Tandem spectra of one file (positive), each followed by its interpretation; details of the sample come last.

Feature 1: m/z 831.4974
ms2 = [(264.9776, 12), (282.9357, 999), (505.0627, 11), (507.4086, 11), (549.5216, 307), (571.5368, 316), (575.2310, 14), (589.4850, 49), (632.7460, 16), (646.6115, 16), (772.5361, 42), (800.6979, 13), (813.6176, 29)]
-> The ion is C41H77NaO13P+. This scan alone may not settle the call. Much of the strong signal is not assigned to this ion. RT 2599 s.

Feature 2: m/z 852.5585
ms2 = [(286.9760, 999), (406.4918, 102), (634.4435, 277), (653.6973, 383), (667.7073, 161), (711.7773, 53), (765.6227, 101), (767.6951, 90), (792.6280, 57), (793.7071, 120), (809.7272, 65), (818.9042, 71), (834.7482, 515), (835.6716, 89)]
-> Ion formula probably C43H83NO13P+. This ion alone may not settle the call. RT 2649 s.

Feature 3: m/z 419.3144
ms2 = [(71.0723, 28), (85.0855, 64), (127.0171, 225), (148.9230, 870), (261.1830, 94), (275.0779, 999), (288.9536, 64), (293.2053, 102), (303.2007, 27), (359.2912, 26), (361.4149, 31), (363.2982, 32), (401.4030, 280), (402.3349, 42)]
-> The ion is C26H43O4+. This scan alone may not settle the call. Much of the strong signal is not assigned to this ion. RT 2633 s.

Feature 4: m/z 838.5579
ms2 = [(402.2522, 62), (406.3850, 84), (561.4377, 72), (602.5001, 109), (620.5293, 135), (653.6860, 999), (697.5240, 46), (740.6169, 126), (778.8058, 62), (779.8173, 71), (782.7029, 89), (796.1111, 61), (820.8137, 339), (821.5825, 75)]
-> Ion formula probably C46H81NO10P+. This scan alone may not settle the call. Much of the strong signal is not assigned to this ion. RT 2619 s.

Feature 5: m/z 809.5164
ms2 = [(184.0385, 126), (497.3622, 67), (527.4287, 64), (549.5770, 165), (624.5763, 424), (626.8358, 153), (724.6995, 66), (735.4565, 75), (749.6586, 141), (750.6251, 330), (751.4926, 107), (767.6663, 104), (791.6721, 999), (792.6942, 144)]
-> Ion formula probably C41H78O13P+. This ion alone may not settle the call. Much of the strong signal is not assigned to this ion. RT 2606 s.

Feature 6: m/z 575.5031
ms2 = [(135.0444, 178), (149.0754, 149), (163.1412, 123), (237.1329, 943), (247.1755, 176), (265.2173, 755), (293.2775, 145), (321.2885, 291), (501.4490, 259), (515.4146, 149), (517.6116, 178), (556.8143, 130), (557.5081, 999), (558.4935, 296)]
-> Ion formula probably C37H67O4+. This scan alone may not settle the call. RT 2623 s.

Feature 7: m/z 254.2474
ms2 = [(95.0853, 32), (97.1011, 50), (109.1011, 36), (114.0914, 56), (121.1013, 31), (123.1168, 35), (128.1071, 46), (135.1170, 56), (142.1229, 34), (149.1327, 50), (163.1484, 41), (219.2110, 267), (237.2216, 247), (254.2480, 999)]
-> A weak lead: FA 16:1 amide, C16H31NO, [M+H]+. Confidence 0.54. RT 2645 s.
Peak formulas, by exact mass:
- 254.2480: C16H32NO+ precursor
- 237.2216: C16H29O+
- 219.2110: C16H27+
- 142.1229: C8H16NO+
- 135.1170: C10H15+
- 128.1071: C7H14NO+
- 123.1168: C9H15+
- 121.1013: C9H13+
- 114.0914: C6H12NO+
- 109.1011: C8H13+
- 97.1011: C7H13+
- 95.0853: C7H11+

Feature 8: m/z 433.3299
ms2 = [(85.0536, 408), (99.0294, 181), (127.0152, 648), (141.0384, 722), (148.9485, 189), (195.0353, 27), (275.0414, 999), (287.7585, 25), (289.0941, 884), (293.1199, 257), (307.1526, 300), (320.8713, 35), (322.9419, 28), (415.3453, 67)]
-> Ion formula probably C27H45O4+. This scan alone may not settle the call. Much of the strong signal is not assigned to this ion. RT 2601 s.

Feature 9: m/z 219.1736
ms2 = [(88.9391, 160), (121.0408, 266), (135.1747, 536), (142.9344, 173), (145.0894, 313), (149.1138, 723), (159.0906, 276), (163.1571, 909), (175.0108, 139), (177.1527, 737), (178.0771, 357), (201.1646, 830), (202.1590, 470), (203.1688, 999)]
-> Ion formula probably C15H23O+. Much of the strong signal is not assigned to this ion. RT 2590 s.

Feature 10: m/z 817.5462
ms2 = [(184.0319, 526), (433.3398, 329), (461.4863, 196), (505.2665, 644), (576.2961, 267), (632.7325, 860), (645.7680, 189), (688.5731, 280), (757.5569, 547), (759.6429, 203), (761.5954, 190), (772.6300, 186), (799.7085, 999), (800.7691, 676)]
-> Ion formula probably C46H78N2O8P+. This scan alone may not settle the call. RT 2570 s.

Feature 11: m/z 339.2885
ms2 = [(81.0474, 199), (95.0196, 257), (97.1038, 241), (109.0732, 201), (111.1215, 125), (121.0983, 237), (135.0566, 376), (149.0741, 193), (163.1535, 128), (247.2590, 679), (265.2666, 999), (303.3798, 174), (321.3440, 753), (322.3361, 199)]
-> Ion formula probably C21H39O3+. Much of the strong signal is not assigned to this ion. RT 2563 s.

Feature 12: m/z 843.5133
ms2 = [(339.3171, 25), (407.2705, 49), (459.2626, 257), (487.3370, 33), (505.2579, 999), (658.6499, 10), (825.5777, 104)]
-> Ion formula probably C46H77NaO10P+. RT 2576 s.
Peak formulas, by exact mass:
- 459.2626: C25H41NaO4P+

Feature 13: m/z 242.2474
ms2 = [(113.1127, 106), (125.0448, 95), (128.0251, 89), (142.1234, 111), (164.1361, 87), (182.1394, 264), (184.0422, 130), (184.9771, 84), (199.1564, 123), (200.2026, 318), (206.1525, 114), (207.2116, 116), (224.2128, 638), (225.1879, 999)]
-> Ion formula probably C15H32NO+. This scan alone may not settle the call. Much of the strong signal is not assigned to this ion. RT 2587 s.

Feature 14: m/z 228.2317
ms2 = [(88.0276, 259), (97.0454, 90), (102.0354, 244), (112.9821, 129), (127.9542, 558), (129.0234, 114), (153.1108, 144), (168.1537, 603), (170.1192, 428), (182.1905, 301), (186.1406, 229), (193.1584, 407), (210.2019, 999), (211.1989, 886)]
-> Ion formula probably C14H30NO+. Much of the strong signal is not assigned to this ion. RT 2613 s.

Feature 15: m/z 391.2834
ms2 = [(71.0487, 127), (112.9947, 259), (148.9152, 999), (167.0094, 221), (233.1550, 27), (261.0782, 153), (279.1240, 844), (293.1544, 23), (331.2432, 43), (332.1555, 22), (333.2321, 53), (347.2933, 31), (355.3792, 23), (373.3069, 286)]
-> Ion formula probably C24H39O4+. Much of the strong signal is not assigned to this ion. RT 2620 s.

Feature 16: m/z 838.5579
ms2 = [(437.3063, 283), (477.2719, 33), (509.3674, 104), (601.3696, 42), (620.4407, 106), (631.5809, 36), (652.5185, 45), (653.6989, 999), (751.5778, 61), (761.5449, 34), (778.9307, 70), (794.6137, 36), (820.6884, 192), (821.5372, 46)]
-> Ion formula probably C46H81NO10P+. This scan alone may not settle the call. Much of the strong signal is not assigned to this ion. RT 2558 s.

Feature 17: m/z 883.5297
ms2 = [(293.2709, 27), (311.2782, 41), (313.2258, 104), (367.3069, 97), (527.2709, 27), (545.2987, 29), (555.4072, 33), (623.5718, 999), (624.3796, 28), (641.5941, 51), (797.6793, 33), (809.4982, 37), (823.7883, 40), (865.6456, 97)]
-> The ion is C47H80O13P+. This scan alone may not settle the call. RT 2608 s.

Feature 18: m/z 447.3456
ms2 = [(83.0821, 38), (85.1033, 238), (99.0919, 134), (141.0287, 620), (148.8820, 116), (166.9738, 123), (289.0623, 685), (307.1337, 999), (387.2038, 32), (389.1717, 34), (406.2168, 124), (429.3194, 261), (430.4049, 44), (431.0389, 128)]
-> Ion formula probably C28H47O4+. Much of the strong signal is not assigned to this ion. RT 2615 s.

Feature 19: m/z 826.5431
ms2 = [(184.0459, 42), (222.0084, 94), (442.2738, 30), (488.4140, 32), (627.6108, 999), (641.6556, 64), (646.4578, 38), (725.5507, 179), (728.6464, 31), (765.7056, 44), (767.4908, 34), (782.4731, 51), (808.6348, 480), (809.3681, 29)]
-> Ion formula probably C41H81NO13P+. This ion alone may not settle the call. RT 2560 s.

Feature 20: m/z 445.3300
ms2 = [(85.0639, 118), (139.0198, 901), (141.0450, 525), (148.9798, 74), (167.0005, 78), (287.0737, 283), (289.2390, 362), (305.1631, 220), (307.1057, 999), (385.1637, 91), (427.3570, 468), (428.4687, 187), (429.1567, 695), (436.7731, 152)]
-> Ion formula probably C28H45O4+. This scan alone may not settle the call. RT 2616 s.

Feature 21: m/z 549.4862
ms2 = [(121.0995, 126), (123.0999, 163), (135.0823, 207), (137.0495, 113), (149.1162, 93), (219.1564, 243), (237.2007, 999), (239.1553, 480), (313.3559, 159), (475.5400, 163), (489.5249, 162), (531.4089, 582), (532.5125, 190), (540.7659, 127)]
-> The ion is C35H65O4+. This scan alone may not settle the call. RT 2610 s.

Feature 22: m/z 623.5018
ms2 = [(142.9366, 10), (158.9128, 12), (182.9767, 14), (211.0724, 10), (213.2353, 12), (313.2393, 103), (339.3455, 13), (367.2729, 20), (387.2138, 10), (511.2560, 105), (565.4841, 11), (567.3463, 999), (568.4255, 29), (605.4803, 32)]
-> The ion is C41H67O4+. This scan alone may not settle the call. Much of the strong signal is not assigned to this ion. RT 2596 s.

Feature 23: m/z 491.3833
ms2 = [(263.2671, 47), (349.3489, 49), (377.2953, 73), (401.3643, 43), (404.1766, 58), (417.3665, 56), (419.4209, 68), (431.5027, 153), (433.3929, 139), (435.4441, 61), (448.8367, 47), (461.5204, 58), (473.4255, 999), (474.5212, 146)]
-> Ion formula probably C29H51N2O4+. This scan alone may not settle the call. RT 2584 s.

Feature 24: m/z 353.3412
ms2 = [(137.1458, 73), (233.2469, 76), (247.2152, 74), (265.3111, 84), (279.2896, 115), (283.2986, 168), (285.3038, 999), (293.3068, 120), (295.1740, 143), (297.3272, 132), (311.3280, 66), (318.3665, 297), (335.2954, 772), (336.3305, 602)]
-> The ion is C23H45O2+. This scan alone may not settle the call. Much of the strong signal is not assigned to this ion. RT 2641 s.

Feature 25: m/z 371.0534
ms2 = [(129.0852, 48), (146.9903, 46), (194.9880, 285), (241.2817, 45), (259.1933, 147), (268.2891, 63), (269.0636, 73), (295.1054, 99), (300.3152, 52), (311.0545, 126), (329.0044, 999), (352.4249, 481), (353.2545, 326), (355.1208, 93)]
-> Likely metal adduct ion. This scan alone may not settle the call. Confidence 0.76. RT 2605 s.

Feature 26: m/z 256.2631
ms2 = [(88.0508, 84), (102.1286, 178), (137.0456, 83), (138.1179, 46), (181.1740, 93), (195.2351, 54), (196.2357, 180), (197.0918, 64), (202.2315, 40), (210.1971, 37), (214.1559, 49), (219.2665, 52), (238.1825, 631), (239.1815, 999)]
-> Ion formula probably C16H34NO+. Much of the strong signal is not assigned to this ion. RT 2594 s.

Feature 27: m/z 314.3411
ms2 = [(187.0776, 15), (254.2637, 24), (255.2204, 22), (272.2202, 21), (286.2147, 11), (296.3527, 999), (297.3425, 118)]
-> Ion formula probably C20H44NO+. This scan alone may not settle the call. Much of the strong signal is not assigned to this ion. RT 2630 s.

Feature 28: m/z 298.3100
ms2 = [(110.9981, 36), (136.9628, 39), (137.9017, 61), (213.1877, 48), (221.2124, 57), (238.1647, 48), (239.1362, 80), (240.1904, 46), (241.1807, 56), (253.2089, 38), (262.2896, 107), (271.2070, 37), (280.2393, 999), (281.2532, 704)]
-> Ion formula probably C19H40NO+. Much of the strong signal is not assigned to this ion. RT 2553 s.

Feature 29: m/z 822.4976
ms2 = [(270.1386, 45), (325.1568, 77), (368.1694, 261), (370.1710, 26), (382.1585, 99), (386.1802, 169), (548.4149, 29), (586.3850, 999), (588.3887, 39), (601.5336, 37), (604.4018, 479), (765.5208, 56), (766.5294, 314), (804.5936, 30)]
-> C48H69N3NaO7+; most likely C48H69N3O7 as [M+Na]+. No structure assigned. This scan alone may not settle the call. Confidence 0.83. RT 2575 s.
Peak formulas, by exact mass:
- 604.4018: C38H54NO5+
- 386.1802: C19H27N2NaO5+•
- 325.1568: C22H22NaO+
Structure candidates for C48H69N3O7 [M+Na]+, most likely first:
- CC(C)(C)c1cc(Cn2c(=O)n(Cc3cc(C(C)(C)C)c(O)c(C(C)(C)C)c3)c(=O)n(Cc3cc(C(C)(C)C)c(O)c(C(C)(C)CO)c3)c2=O)cc(C(C)(C)C)c1O (in silico): 0.05
- CC(C)(C)c1cc(Cn2c(=O)n(Cc3cc(C(C)(C)C)c(O)c(C(C)(C)C)c3)c(=O)n(C(O)c3cc(C(C)(C)C)c(O)c(C(C)(C)C)c3)c2=O)cc(C(C)(C)C)c1O (in silico): 0.03
- CC(C)(C)c1cc(Cn2c(=O)n(Cc3cc(C(C)(C)C)c(O)c(C(C)(C)C)c3)c(=O)n(Cc3cc(C(C)(C)C)c(O)c(C(C)(C)C)c3O)c2=O)cc(C(C)(C)C)c1O (in silico): 0.03
- other: 0.89

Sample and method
Organism or sample type: Homo sapiens
Instrument: LTQ Orbitrap Velos
Time: 12 hours
Material: Calu-3 2B4 cells
Treatment: mock infection
Method: lipidomics, positive mode
Data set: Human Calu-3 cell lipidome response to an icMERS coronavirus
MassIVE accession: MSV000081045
